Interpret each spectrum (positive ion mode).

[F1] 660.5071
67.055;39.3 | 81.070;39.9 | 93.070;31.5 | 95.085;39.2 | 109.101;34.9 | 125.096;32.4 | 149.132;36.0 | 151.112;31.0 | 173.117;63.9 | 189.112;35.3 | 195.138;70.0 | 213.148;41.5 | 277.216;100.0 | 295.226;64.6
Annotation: Best ion formula, uncertain: C36H70NO9+. Another ion of the same compound would help confirm this. Retention time: 302 s.
Fragment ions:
- m/z 67.055 C5H7+
- m/z 81.070 C6H9+
- m/z 93.070 C7H9+
- m/z 95.085 C7H11+
- m/z 109.101 C8H13+
- m/z 125.096 C8H13O+
- m/z 149.132 C11H17+
- m/z 151.112 C10H15O+
- m/z 173.117 C9H17O3+
- m/z 189.112 C9H17O4+
- m/z 195.138 C12H19O2+
- m/z 213.148 C12H21O3+
- m/z 277.216 C18H29O2+
- m/z 295.226 C18H31O3+

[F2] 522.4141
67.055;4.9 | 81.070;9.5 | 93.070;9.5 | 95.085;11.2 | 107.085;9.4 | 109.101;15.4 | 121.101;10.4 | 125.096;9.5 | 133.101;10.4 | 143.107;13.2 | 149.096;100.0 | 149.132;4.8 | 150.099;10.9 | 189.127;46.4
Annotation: Formula candidates: C31H56NO5+ (95% of fragment height). If C31H56NO5+: fragments: 189.127 C13H17O+, 149.132 C11H17+, 149.096 C10H13O+, 143.107 C8H15O2+, 133.101 C10H13+, 125.096 C8H13O+, 121.101 C9H13+, 109.101 C8H13+, 107.085 C8H11+, 95.085 C7H11+, 93.070 C7H9+, 81.070 C6H9+, 67.055 C5H7+. Retention time: 291 s.

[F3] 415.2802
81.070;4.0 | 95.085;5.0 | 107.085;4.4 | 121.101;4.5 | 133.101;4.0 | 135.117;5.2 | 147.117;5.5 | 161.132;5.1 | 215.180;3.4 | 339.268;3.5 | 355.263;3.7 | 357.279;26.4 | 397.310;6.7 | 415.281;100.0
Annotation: [M+Na]+ of C24H40O4; probably ChenoDeoxyCholic acid, CC(CCC(=O)O)C1CCC2C3C(O)CC4CC(O)CCC4(C)C3CCC12C or a near isomer. Class: Steroids and steroid derivatives. Retention time: 298 s.
Fragment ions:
- m/z 81.070 C6H9+
- m/z 95.085 C7H11+
- m/z 107.085 C8H11+
- m/z 121.101 C9H13+
- m/z 133.101 C10H13+
- m/z 135.117 C10H15+
- m/z 147.117 C11H15+
- m/z 161.132 C12H17+
- m/z 215.180 C16H23+
- m/z 339.268 C24H35O+ loss of H5NaO3
- m/z 355.263 C24H35O2+ loss of H5NaO2
- m/z 357.279 C24H37O2+ loss of H3NaO2
- m/z 415.281 C24H40NaO4+ precursor
Ranked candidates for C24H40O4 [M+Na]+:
- 30% Deoxycholic acid, CC(CCC(=O)O)C1CCC2C3CCC4CC(O)CCC4(C)C3CC(O)C12C
- 7% CC(CCC(=O)O)C1CCC2C3CCC4CC(O)CCC4(C)C3C(O)CC12C
- 7% ChenoDeoxyCholic acid, CC(CCC(=O)O)C1CCC2C3C(O)CC4CC(O)CCC4(C)C3CCC12C
- 56% other

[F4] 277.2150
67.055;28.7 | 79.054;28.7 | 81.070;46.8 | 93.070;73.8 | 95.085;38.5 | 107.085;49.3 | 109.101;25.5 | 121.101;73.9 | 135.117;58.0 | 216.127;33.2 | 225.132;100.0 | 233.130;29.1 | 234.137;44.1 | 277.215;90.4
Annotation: Ion formula C18H29O2+; adduct and structure open. Retention time: 300 s.
Fragment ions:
- m/z 67.055 C5H7+
- m/z 79.054 C6H7+
- m/z 81.070 C6H9+
- m/z 93.070 C7H9+
- m/z 95.085 C7H11+
- m/z 107.085 C8H11+
- m/z 109.101 C8H13+
- m/z 121.101 C9H13+
- m/z 135.117 C10H15+
- m/z 277.215 C18H29O2+ precursor

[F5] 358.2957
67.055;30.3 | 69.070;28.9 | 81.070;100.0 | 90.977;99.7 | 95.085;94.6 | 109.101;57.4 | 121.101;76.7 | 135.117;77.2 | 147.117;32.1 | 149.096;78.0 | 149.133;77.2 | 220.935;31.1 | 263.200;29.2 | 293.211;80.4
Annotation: Best ion formula, uncertain: C20H40NO4+. Retention time: 292 s.
Fragment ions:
- m/z 67.055 C5H7+
- m/z 69.070 C5H9+
- m/z 81.070 C6H9+
- m/z 95.085 C7H11+
- m/z 109.101 C8H13+
- m/z 121.101 C9H13+
- m/z 135.117 C10H15+
- m/z 147.117 C11H15+
- m/z 149.096 C10H13O+
- m/z 149.133 C11H17+
- m/z 263.200 C17H27O2+ loss of C3H13NO2

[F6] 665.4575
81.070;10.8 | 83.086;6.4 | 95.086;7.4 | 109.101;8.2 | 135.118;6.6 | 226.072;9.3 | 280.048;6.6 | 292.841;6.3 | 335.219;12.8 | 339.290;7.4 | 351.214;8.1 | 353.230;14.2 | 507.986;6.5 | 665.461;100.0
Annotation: C36H66NaO9+; most likely C36H66O9 as [M+Na]+. No structure assigned. This scan alone may not settle the call. Retention time: 300 s.
Fragment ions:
- m/z 81.070 C6H9+
- m/z 83.086 C6H11+
- m/z 95.086 C7H11+
- m/z 109.101 C8H13+
- m/z 135.118 C10H15+
- m/z 339.290 C21H39O3+
- m/z 353.230 C18H34NaO5+
- m/z 665.461 C36H66NaO9+ precursor

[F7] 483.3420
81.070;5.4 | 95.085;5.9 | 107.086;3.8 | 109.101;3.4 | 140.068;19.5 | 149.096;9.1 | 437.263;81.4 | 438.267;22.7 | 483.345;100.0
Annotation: Best ion formula, uncertain: C29H48NaO4+. Another ion of the same compound would help confirm this. Some main peaks are unassigned, so the spectrum may be mixed. Retention time: 299 s.

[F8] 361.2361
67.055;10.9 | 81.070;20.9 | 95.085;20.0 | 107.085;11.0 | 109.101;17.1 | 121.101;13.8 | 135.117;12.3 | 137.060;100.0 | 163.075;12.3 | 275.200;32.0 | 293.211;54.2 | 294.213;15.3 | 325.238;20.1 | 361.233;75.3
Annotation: Formula candidates: C22H33O4+ (92% of fragment height); C20H34NaO4+ (92% of fragment height). If C22H33O4+: peaks explained: 293.211 C18H29O3+, 275.200 C18H27O2+, 163.075 C10H11O2+, 137.060 C8H9O2+, 135.117 C10H15+, 121.101 C9H13+, 109.101 C8H13+, 107.085 C8H11+, 95.085 C7H11+, 81.070 C6H9+, 67.055 C5H7+. Retention time: 303 s.

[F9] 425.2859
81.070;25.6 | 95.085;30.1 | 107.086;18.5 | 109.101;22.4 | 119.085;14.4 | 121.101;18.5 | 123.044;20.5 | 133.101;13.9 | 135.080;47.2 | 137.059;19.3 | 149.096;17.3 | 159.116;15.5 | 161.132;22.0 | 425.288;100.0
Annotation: Best ion formula, uncertain: C22H42NaO6+. Another ion of the same compound would help confirm this. Retention time: 302 s.
Fragment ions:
- m/z 81.070 C6H9+
- m/z 95.085 C7H11+
- m/z 107.086 C8H11+
- m/z 109.101 C8H13+
- m/z 119.085 C9H11+
- m/z 121.101 C9H13+
- m/z 123.044 C7H7O2+
- m/z 133.101 C10H13+
- m/z 135.080 C9H11O+
- m/z 137.059 C8H9O2+
- m/z 149.096 C10H13O+
- m/z 159.116 C12H15+
- m/z 161.132 C12H17+
- m/z 425.288 C22H42NaO6+ precursor

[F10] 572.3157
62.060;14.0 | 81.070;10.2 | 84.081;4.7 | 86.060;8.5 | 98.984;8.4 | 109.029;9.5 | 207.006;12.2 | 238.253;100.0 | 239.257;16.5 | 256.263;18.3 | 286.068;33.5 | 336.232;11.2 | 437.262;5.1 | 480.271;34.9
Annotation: Small ions: 109.029 C6H5O2+, 86.060 C4H8NO+, 81.070 C6H9+, 62.060 C2H8NO+. Retention time: 295 s.

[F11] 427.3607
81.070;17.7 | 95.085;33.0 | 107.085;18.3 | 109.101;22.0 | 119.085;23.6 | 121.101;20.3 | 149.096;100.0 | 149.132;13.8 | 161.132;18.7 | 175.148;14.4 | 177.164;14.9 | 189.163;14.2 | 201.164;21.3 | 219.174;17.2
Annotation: Small ions: 161.132 C12H17+, 149.132 C11H17+, 121.101 C9H13+, 119.085 C9H11+, 109.101 C8H13+, 107.085 C8H11+, 95.085 C7H11+, 81.070 C6H9+. Formula candidates: C23H47N4O3+ (100% of fragment height). Retention time: 303 s.

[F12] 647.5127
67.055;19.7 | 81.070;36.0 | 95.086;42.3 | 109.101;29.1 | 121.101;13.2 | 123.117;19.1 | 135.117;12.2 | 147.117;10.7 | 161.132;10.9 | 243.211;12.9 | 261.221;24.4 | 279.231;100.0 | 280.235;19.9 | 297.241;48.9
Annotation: Best ion formula, uncertain: C36H71O9+. Another ion of the same compound would help confirm this. Retention time: 296 s.
Fragment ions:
- m/z 67.055 C5H7+
- m/z 81.070 C6H9+
- m/z 95.086 C7H11+
- m/z 109.101 C8H13+
- m/z 121.101 C9H13+
- m/z 123.117 C9H15+
- m/z 135.117 C10H15+
- m/z 147.117 C11H15+
- m/z 161.132 C12H17+
- m/z 243.211 C18H27+
- m/z 261.221 C18H29O+
- m/z 279.231 C18H31O2+
- m/z 297.241 C18H33O3+

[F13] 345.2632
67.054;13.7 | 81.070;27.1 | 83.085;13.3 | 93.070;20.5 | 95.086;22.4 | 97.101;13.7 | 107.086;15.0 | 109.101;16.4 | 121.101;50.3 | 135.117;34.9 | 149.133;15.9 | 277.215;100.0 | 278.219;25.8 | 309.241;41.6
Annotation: Tentatively the lipid FA 18:1;O3 methyl ester (C19H36O5, [M+H]+). Retention time: 301 s.
Fragment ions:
- m/z 67.054 C5H7+
- m/z 81.070 C6H9+
- m/z 83.085 C6H11+
- m/z 93.070 C7H9+
- m/z 95.086 C7H11+
- m/z 97.101 C7H13+
- m/z 107.086 C8H11+
- m/z 109.101 C8H13+
- m/z 121.101 C9H13+
- m/z 135.117 C10H15+
- m/z 149.133 C11H17+
- m/z 277.215 C18H29O2+ loss of CH8O3
- m/z 309.241 C19H33O3+ loss of 2 H2O

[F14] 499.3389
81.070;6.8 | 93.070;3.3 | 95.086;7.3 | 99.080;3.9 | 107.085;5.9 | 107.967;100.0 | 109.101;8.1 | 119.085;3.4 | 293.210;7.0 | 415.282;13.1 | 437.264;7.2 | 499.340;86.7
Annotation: Best ion formula, uncertain: C29H48NaO5+. This scan alone may not settle the call. Retention time: 296 s.

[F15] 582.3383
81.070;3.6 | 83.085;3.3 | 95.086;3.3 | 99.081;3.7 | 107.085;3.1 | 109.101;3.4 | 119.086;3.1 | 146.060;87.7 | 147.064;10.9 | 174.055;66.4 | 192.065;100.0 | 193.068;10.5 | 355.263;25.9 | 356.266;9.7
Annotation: C34H48NO7+; most likely C34H47NO7 as [M+H]+. No structure assigned. This scan alone may not settle the call. Retention time: 302 s.
Fragment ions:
- m/z 146.060 C9H8NO+
- m/z 174.055 C10H8NO2+
- m/z 192.065 C10H10NO3+
- m/z 355.263 C24H35O2+
Ranked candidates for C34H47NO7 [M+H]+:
- 12% CC(CCC(=O)O)C1CCC2C3C(O)CC4CC(OC(=O)CC5C(=O)Nc6ccccc65)CCC4(C)C3CC(O)C12C (in silico)
- 88% other

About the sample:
Source: Mus musculus
Mass spectrometer: Q Exactive
Strain: C57BL/6N
Method: C18 UHPLC, Q Exactive, positive mode
Material: feces
Title: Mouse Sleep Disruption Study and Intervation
